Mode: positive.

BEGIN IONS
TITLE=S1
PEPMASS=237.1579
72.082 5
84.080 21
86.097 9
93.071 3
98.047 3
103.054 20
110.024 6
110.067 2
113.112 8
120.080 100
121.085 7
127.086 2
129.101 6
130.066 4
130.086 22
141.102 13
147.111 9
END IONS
Low-mass fragments fit 141.102 C7H13N2O+, 130.086 C6H12NO2+, 103.054 C8H7+, 86.097 C5H12N+, 84.080 C5H10N+. Commonly read as 84.080 (lysine or pipecolate immonium), though other structures fit. No confident formula. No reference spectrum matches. Elutes at 41 s.

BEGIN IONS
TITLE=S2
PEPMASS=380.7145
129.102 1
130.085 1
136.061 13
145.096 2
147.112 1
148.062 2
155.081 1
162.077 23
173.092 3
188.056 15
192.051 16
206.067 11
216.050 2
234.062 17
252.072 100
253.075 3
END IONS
Low-mass fragments fit 162.077 C7H8N5+, 136.061 C5H6N5+. No confident formula. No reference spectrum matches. Elutes at 41 s.

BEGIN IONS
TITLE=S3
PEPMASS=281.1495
84.081 10 C5H10N+
86.097 5
91.054 16 C7H7+
110.068 5
119.048 19
121.064 4 C8H9O+
129.102 11 C6H13N2O+
130.088 4
132.104 3
136.075 100 C8H10NO+
137.083 5
147.113 3
157.099 4
201.046 5
219.059 3
279.087 5
END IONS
[M+H]+ of C14H20N2O4; a weak lead is Tyrosyl-Valine, CC(C)C(NC(=O)C(N)Cc1ccc(O)cc1)C(=O)O or something close to it. Estimated probability 0.52. Elutes at 43 s.
Possible structures for C14H20N2O4 [M+H]+ (probability): Tyrosyl-Valine, CC(C)C(NC(=O)C(N)Cc1ccc(O)cc1)C(=O)O, p=52%; Val-Tyr, CC(C)C(N)C(=O)NC(Cc1ccc(O)cc1)C(=O)O, p=4%; other, p=44%

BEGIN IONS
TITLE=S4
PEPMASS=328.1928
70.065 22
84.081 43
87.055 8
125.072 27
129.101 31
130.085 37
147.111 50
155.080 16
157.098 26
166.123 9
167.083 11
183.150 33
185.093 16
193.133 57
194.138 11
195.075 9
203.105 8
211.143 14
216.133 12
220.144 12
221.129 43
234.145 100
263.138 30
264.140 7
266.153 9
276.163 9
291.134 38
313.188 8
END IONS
Low-mass fragments fit 166.123 C10H16NO+, 130.085 C6H12NO2+, 87.055 C3H7N2O+, 84.081 C5H10N+, 70.065 C4H8N+. Commonly read as 84.081 (lysine or pipecolate immonium), 70.065 (proline immonium), though other structures fit. No confident formula. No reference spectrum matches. Elutes at 69 s.

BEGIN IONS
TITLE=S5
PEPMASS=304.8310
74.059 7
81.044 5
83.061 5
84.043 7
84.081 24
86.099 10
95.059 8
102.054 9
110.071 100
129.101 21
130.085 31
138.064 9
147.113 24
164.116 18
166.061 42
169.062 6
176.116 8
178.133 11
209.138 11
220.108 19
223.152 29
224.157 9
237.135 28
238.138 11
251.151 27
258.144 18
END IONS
Low-mass fragments fit 84.081 C5H10N+, 83.061 C4H7N2+, 81.044 C4H5N2+. Commonly read as 84.081 (lysine or pipecolate immonium), though other structures fit. No confident formula. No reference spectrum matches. Elutes at 93 s.

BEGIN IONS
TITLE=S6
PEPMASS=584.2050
147.059 28 C5H11N2OS+
149.075 33 C5H13N2OS+
177.034 21
199.074 6
222.070 9
231.042 28
254.062 11
288.062 8 C14H14N3S2+
293.099 7
296.074 7
301.121 8
308.080 6
325.101 100
326.101 24
327.098 11 C18H19N2S2+
379.109 15
391.114 6 C19H23N2O3S2+
436.132 13 C17H28N2O7S2+•
437.150 20
438.155 5
454.143 35 C20H28N3O5S2+
566.197 21
567.195 8
584.207 12 C21H38N5O10S2+ (precursor)
END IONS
Tentative composition C21H38N5O10S2+. Estimated probability 0.52. Elutes at 107 s.

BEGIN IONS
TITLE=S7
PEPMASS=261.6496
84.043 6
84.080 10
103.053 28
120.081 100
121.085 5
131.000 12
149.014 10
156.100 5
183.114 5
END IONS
No confident formula. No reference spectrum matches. Elutes at 107 s.

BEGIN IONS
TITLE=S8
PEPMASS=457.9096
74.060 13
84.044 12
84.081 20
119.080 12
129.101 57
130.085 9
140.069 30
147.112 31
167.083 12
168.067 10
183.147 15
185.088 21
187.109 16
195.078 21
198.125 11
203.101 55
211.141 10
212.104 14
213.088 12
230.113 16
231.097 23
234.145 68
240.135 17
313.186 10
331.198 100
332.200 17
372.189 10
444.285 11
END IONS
Low-mass fragments fit 147.112 C6H15N2O2+, 130.085 C6H12NO2+, 84.044 C4H6NO+, 74.060 C3H8NO+. No confident formula. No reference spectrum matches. Elutes at 140 s.

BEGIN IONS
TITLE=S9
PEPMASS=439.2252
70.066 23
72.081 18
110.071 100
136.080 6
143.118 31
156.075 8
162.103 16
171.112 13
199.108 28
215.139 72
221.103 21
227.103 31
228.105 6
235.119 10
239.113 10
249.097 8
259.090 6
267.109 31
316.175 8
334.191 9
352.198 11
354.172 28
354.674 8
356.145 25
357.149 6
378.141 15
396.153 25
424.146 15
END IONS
Low-mass fragments fit 171.112 C8H15N2O2+, 143.118 C7H15N2O+, 110.071 C5H8N3+, 72.081 C4H10N+. Commonly read as 110.071 (histidine immonium), though other structures fit. No confident formula. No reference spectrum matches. Elutes at 141 s.

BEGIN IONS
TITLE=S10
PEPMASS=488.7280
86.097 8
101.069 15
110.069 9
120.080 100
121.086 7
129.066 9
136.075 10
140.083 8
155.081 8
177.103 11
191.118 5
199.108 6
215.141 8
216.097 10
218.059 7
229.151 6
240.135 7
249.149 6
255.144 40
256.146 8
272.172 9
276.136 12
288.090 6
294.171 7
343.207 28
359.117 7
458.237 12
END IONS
Low-mass fragments fit 155.081 C7H11N2O2+, 136.075 C8H10NO+, 86.097 C5H12N+. No confident formula. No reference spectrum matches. Elutes at 154 s.

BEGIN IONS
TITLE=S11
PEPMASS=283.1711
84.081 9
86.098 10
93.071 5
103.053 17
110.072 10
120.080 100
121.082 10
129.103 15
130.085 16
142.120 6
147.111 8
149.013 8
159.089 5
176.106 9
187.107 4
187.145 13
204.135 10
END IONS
No confident formula. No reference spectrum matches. Elutes at 164 s.

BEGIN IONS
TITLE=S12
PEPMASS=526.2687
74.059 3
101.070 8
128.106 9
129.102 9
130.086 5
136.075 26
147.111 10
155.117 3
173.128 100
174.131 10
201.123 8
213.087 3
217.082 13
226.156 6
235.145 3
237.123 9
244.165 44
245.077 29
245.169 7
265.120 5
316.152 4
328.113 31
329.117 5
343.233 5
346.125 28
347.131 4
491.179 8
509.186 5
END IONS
Low-mass fragments fit 173.128 C8H17N2O2+, 136.075 C8H10NO+, 129.102 C6H13N2O+, 101.070 C4H9N2O+. Commonly read as 136.075 (tyrosine immonium), though other structures fit. No confident formula. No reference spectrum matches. Elutes at 165 s.

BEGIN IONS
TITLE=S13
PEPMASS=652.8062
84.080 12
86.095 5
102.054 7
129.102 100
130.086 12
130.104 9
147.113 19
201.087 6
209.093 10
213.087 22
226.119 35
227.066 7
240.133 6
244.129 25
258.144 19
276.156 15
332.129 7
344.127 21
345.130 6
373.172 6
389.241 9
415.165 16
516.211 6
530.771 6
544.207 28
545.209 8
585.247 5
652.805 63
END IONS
Low-mass fragments fit 130.086 C6H12NO2+, 129.102 C6H13N2O+, 102.054 C4H8NO2+, 84.080 C5H10N+. No confident formula. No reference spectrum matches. Elutes at 173 s.

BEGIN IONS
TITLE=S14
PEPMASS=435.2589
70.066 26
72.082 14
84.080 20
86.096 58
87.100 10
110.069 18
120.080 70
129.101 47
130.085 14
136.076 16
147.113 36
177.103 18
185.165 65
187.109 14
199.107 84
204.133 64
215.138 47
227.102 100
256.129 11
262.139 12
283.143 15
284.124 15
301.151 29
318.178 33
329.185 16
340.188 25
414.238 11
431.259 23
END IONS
Low-mass fragments fit 86.096 C5H12N+, 84.080 C5H10N+. Commonly read as 86.096 (leucine or isoleucine immonium), 84.080 (lysine or pipecolate immonium), though other structures fit. No confident formula. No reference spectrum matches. Elutes at 177 s.

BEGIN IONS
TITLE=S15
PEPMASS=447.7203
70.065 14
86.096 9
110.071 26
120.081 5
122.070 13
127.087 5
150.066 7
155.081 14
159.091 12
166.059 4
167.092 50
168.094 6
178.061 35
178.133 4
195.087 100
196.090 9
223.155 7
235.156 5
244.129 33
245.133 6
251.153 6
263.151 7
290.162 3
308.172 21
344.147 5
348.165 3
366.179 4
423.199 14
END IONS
Low-mass fragments fit 167.092 C7H11N4O+, 159.091 C10H11N2+, 155.081 C7H11N2O2+, 127.087 C6H11N2O+, 122.070 C6H8N3+, 110.071 C5H8N3+, 86.096 C5H12N+, 70.065 C4H8N+. Commonly read as 110.071 (histidine immonium), though other structures fit. No confident formula. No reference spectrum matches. Elutes at 178 s.

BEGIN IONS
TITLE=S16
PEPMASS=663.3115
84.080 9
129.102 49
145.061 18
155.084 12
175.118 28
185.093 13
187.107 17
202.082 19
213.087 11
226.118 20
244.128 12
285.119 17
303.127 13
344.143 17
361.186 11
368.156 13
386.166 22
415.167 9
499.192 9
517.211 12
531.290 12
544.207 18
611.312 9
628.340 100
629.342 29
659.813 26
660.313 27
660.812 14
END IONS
Low-mass fragments fit 145.061 C5H9N2O3+, 129.102 C6H13N2O+, 84.080 C5H10N+. No confident formula. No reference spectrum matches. Elutes at 183 s.

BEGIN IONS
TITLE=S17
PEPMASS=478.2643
70.065 15 C4H8N+
86.096 47 C5H12N+
102.054 11
110.071 14 C5H8N3+
116.070 11 C5H10NO2+
120.080 24
127.084 21 C4H12N2NaO+
136.076 14 C8H10NO+
143.117 100 C7H15N2O+
155.082 32
171.112 10 C8H15N2O2+
175.118 60 C6H15N4O2+
198.124 14
215.141 10
243.134 12
244.129 21
269.124 23
270.108 76
271.112 13
272.123 35 C11H18N3O5+
287.136 28 C14H20N2NaO3+
304.161 13 C11H22N5O5+
341.184 29 C20H25N2O3+
369.175 18 C16H25N4O6+
393.213 82 C19H29N4O5+ loss of C2H8NNaO
393.714 32
394.214 9
417.247 27 C20H34N4NaO4+ loss of CH3NO2
END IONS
Tentative composition C21H37N5NaO6+. This ion alone may not settle the call. Estimated probability 0.66. Elutes at 185 s.

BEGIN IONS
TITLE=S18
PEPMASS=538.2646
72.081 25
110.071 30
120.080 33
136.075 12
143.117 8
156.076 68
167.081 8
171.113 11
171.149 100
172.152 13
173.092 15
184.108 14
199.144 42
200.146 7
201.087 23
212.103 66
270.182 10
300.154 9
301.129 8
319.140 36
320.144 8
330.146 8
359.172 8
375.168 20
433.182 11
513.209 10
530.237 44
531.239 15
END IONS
Low-mass fragments fit 173.092 C7H13N2O3+, 171.149 C9H19N2O+, 171.113 C8H15N2O2+, 167.081 C8H11N2O2+, 156.076 C6H10N3O2+, 143.117 C7H15N2O+, 136.075 C8H10NO+, 110.071 C5H8N3+, 72.081 C4H10N+. Commonly read as 110.071 (histidine immonium), though other structures fit. No confident formula. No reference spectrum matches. Elutes at 190 s.

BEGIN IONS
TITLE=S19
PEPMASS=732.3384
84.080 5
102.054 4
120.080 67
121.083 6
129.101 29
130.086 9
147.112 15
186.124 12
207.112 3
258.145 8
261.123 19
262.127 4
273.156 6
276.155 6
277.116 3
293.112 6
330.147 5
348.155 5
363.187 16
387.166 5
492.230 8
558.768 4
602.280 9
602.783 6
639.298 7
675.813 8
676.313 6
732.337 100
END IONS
Low-mass fragments fit 147.112 C6H15N2O2+, 130.086 C6H12NO2+, 129.101 C6H13N2O+, 102.054 C4H8NO2+, 84.080 C5H10N+. No confident formula. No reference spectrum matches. Elutes at 198 s.

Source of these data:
Source: Mus musculus
Instrument: impact
Sample metadata: method: C18 RP-UHPLC, Bruker Maxis Impact, positive mode LC-MS/MS
